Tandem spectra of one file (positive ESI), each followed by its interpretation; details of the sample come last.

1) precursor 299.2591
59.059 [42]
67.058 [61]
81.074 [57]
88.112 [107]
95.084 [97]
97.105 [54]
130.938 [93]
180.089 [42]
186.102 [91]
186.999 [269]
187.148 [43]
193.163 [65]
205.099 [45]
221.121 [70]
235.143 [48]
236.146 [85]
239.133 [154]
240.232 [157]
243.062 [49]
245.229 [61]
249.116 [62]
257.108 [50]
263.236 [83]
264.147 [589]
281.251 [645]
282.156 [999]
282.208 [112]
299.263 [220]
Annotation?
Composition C18H35O3+; not identified further. A better scan would help confirm this. Some main peaks are unassigned, so the spectrum may be mixed. Retention 0.9 min.

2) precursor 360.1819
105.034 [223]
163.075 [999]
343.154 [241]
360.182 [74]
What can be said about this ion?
[M+NH4]+ of C20H22O5; a weak lead is Di(propylene glycol) dibenzoate, CC(COCC(C)OC(=O)c1ccccc1)OC(=O)c1ccccc1 or something close to it. Retention 0.9 min.
Assigned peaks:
  360.182 = precursor
  343.154 = C20H23O5+ loss of NH3
  163.075 = C10H11O2+
  105.034 = C7H5O+
Structure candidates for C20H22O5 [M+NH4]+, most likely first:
  Di(propylene glycol) dibenzoate, CC(COCC(C)OC(=O)c1ccccc1)OC(=O)c1ccccc1 (40%)
  3-(3-benzoyloxypropoxy)propyl benzoate, O=C(OCCCOCCCOC(=O)c1ccccc1)c1ccccc1 (8%)
  2-(2-benzoyloxypropoxy)propyl benzoate, CC(COC(=O)c1ccccc1)OCC(C)OC(=O)c1ccccc1 (4%)
  2-(1-benzoyloxypropan-2-yloxy)propyl benzoate, CC(COC(=O)c1ccccc1)OC(C)COC(=O)c1ccccc1 (3%)
  something else (45%)

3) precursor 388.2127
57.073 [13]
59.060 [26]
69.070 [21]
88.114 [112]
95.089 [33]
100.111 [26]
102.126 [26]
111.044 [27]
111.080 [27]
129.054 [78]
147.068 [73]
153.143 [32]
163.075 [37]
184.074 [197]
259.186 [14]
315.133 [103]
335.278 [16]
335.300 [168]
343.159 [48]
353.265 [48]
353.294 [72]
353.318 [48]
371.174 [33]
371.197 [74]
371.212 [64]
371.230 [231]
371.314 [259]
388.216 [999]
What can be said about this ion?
Fragments with one fitting formula: 69.070 C5H9+, 59.060 C2H7N2+. No formula scored well. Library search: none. Retention 0.9 min.

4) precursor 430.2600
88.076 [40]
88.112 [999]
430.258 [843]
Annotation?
Fragments with one fitting formula: 88.112 C5H14N+. Tentative formulas, best first: C25H36NO5+, score 0.11. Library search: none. Retention 0.9 min.

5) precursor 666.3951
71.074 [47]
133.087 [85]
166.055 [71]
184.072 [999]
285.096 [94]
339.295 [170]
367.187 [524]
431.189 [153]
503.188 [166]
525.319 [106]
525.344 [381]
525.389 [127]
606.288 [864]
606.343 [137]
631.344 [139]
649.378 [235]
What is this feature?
Ion formula probably C32H61NO11P+. A better scan would help confirm this. Retention 1.1 min.

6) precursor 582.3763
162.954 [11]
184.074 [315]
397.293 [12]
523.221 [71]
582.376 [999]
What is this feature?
Tentatively the lipid PC 20:0;O (C28H56NO9P, [M+H]+). Retention 1.2 min.

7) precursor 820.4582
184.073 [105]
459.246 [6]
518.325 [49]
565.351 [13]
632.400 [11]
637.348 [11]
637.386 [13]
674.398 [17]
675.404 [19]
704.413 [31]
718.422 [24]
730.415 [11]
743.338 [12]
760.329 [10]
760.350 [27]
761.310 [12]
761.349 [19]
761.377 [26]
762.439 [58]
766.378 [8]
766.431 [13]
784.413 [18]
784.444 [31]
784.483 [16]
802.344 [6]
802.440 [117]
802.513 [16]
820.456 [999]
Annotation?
Losses from the precursor: HCl to 784.483, 2 H2O to 784.444, 3 H2O to 766.431. No formula scored well. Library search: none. Retention 1.4 min.

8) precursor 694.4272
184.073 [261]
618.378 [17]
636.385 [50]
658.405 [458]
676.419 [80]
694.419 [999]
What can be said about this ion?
Losses from the precursor: H2O to 676.419. Tentative formulas, best first: C34H65NO11P+, score 0.56; C39H61NNaO8+, score 0.29. Top candidate: [M+H]+ of C34H64NO11P. Under C34H65NO11P+: peaks explained: 676.419 C34H63NO10P+, 658.405 C34H61NO9P+, 636.385 C31H59NO10P+. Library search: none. Retention 1.4 min.

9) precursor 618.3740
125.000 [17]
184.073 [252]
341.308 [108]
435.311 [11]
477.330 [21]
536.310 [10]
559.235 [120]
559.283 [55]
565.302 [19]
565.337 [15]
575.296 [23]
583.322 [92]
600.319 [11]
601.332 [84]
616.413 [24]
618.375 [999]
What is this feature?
Ion formula probably C31H57NO9P+. Likely class: Glycerophospholipids. Retention 1.6 min.
Assigned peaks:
  618.375 = precursor
  435.311 = C26H43O5+
  125.000 = C2H6O4P+

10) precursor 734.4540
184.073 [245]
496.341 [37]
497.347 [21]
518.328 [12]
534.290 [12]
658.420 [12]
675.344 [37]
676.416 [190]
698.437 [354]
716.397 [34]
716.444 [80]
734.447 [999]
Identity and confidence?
Losses from the precursor: H2O to 716.444, 2 H2O to 698.437. No formula scored well. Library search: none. Retention 1.6 min.

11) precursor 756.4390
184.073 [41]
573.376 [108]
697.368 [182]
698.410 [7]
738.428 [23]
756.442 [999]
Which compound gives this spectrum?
Losses from the precursor: H2O to 738.428, C3H9N to 697.368. Tentative formulas, best first: C35H66NO16+, score 0.38. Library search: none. Retention 1.7 min.

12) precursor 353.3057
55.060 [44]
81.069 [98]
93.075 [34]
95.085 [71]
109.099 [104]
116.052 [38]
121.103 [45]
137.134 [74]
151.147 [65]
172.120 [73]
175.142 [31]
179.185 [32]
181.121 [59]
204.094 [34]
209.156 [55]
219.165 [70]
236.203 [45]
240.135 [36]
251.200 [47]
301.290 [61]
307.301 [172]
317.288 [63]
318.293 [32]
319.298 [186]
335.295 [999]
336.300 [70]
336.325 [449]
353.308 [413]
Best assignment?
Likely formula C22H40O3 ([M+H]+, ion C22H41O3+). Retention 1.8 min.
Assigned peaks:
  353.308 = precursor
  335.295 = C22H39O2+ loss of H2O
  307.301 = C21H39O+ loss of CH2O2
  251.200 = C16H27O2+
  95.085 = C7H11+
  81.069 = C6H9+

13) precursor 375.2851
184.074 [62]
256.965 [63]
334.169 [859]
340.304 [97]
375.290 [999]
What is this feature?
Composition C22H40NaO3+; not identified further. Another ion of the same compound would help confirm this. Retention 1.8 min.

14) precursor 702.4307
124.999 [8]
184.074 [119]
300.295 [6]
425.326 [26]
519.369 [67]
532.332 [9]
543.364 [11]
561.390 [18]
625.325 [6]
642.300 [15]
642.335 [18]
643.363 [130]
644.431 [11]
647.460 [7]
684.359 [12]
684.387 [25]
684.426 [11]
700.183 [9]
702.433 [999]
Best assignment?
Losses from the precursor: C3H9N to 643.363. Tentative formulas, best first: C34H66NNaO10P+, score 0.43; C36H65NO10P+, score 0.12. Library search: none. Retention 1.9 min.

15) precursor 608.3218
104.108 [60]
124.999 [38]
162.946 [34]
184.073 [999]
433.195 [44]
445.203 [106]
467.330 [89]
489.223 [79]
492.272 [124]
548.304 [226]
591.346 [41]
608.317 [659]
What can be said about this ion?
Losses from the precursor: C2H4O2 to 548.304. Fragments with one fitting formula: 104.108 C5H14NO+. No formula scored well. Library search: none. Retention 2.0 min.

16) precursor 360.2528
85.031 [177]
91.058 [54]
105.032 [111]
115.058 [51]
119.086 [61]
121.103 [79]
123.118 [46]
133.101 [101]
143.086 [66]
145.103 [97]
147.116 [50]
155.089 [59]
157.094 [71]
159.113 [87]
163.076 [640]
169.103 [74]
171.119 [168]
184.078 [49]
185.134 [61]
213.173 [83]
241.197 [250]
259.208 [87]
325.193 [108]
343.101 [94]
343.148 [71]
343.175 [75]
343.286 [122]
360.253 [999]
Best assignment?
Tentative formulas, best first: C22H34NO3+, score 0.64. Top candidate: [M+H]+ of C22H33NO3. Under C22H34NO3+: main product ions: 259.208 C18H27O+, 241.197 C18H25+, 185.134 C14H17+, 163.076 C10H11O2+, 143.086 C11H11+, 133.101 C10H13+, 123.118 C9H15+, 121.103 C9H13+, 119.086 C9H11+. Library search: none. Retention 2.1 min.

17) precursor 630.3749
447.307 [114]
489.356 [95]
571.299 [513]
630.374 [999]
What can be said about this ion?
Losses from the precursor: C2H8NO4P to 489.356. Tentative formulas, best first: C34H52N3O8+, score 0.12. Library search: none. Retention 2.1 min.

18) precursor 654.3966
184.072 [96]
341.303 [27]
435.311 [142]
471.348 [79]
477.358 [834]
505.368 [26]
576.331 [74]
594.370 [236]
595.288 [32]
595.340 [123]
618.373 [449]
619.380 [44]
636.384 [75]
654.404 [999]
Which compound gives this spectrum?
Ion formula probably C36H57NNaO8+. Retention 2.1 min.

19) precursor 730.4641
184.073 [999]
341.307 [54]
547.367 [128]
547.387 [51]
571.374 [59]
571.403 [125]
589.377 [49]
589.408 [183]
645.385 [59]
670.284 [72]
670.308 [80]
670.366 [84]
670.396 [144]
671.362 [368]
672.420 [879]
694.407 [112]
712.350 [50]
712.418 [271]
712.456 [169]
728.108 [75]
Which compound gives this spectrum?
Tentatively the lipid PS 32:3 (C38H68NO10P, [M+H]+). Retention 2.1 min.

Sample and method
Organism: Mus musculus
Sample: genotype: db/m; material: kidney; enos background: +/+; health: control
Data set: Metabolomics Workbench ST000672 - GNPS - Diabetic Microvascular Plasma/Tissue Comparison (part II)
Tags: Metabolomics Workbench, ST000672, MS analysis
